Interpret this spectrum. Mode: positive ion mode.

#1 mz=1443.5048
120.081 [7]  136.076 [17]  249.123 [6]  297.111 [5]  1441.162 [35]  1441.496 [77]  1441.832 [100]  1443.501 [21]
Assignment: Low-mass fragments fit 136.076 C8H10NO+, 120.081 C8H10N+. RT = 7.3 min

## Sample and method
Sample origin: Orbicella faveolata
Instrument: impact II
Preparation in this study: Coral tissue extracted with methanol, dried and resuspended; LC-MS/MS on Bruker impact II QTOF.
Treatment: amoxicillin and epoxy
Health: healthy (SCTLD absent)
Material: coral tissue extract
Time: Winter
Setting: ECA
Project: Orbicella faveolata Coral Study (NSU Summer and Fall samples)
